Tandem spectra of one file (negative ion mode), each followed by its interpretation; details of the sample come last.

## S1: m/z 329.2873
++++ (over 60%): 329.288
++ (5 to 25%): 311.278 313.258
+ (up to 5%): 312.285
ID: Best ion formula, uncertain: C20H41OS-. A better scan would help confirm this. Eluted at 8.9 min.
Peaks: 311.278 C20H39S-; 313.258 C19H37OS-; 329.288 C20H41OS- precursor

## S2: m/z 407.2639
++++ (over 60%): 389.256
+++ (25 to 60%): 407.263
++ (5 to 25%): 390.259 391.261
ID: Best ion formula, uncertain: C20H39O8-. A better scan would help confirm this. Eluted at 8.9 min.
Peaks: 389.256 C20H37O7-; 407.263 C20H39O8- precursor

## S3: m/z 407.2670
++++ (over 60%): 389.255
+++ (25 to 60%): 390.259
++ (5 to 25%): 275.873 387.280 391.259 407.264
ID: Best ion formula, uncertain: C20H39O8-. A better scan would help confirm this. Eluted at 8.8 min.
Peaks: 389.255 C20H37O7-; 407.264 C20H39O8- precursor

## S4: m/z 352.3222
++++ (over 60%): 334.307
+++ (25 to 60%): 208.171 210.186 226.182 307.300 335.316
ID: C22H42NO2-; most likely C22H43NO2 as [M-H]-. No structure assigned. Eluted at 8.8 min.
Peaks: 208.171 C13H22NO-; 210.186 C13H24NO-; 226.182 C13H24NO2-; 307.300 C21H39O-

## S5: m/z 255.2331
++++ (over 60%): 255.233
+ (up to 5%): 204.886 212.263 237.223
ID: C16H31O2-; most likely C16H32O2 as [M-H]-. No structure assigned. Eluted at 8.9 min.
Peaks: 237.223 C16H29O-; 255.233 C16H31O2- precursor

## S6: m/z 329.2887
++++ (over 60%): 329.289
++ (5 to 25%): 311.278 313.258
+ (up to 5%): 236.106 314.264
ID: Best ion formula, uncertain: C20H41OS-. A better scan would help confirm this. Eluted at 8.9 min.
Peaks: 311.278 C20H39S-; 313.258 C19H37OS-; 329.289 C20H41OS- precursor

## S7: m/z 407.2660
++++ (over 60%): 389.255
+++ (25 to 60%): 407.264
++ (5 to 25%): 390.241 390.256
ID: Best ion formula, uncertain: C20H39O8-. A better scan would help confirm this. Eluted at 8.9 min.
Peaks: 389.255 C20H37O7-; 407.264 C20H39O8- precursor

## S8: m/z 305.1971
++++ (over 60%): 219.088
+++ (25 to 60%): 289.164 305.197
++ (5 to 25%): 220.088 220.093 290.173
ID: Best ion formula, uncertain: C15H29O6-. A better scan would help confirm this. Eluted at 8.6 min.
Peaks: 219.088 C9H15O6-; 305.197 C15H29O6- precursor

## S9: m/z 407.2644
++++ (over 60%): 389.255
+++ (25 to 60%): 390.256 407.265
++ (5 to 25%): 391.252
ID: Best ion formula, uncertain: C20H39O8-. A better scan would help confirm this. Eluted at 8.7 min.
Peaks: 389.255 C20H37O7-; 407.265 C20H39O8- precursor

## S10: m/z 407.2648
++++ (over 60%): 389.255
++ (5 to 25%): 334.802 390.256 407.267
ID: Best ion formula, uncertain: C20H39O8-. Eluted at 8.8 min.
Peaks: 389.255 C20H37O7-; 407.267 C20H39O8- precursor

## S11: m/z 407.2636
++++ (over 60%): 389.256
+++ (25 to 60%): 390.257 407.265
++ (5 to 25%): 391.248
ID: Best ion formula, uncertain: C20H39O8-. A better scan would help confirm this. Eluted at 8.8 min.
Peaks: 389.256 C20H37O7-; 407.265 C20H39O8- precursor

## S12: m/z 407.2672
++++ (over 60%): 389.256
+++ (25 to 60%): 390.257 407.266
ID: Best ion formula, uncertain: C20H39O8-. A better scan would help confirm this. Eluted at 8.6 min.
Peaks: 389.256 C20H37O7-; 407.266 C20H39O8- precursor

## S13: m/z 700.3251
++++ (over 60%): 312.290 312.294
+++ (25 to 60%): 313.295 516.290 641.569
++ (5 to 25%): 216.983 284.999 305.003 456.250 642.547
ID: Unknown. Eluted at 8.8 min.

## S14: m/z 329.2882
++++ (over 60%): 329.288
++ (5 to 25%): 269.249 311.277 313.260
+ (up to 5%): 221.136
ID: Best ion formula, uncertain: C20H41OS-. A better scan would help confirm this. Eluted at 8.8 min.

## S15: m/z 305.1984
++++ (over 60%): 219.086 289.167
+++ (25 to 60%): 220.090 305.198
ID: Best ion formula, uncertain: C15H29O6-. A better scan would help confirm this. Eluted at 8.7 min.

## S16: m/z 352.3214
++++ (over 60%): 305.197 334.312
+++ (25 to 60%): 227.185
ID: C22H42NO2-; most likely C22H43NO2 as [M-H]-. No structure assigned. Eluted at 8.8 min.

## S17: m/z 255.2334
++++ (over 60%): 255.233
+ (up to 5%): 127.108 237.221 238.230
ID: Ion formula C16H31O2-; adduct and structure open. Eluted at 9.0 min.

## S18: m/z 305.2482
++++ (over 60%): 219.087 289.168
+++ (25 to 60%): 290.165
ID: Best ion formula, uncertain: C20H33O2-. A better scan would help confirm this. Much of the strong signal is not assigned to this ion. The spectrum may be mixed. Eluted at 8.8 min.

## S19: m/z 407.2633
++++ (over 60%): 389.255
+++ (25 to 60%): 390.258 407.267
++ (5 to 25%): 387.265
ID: Best ion formula, uncertain: C20H39O8-. A better scan would help confirm this. Eluted at 8.8 min.
Peaks: 389.255 C20H37O7-; 407.267 C20H39O8- precursor

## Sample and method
Species: Asparagopsis taxiformis
MS platform: Bruker timsTOF
Sample: material: gametophyte thalli; sampling year: 2023; time: Winter; chromatography: Reversed phase; Phenomenex Kinetex C18 (50 x 2.1mm,1.7um); sample source: sample
Project: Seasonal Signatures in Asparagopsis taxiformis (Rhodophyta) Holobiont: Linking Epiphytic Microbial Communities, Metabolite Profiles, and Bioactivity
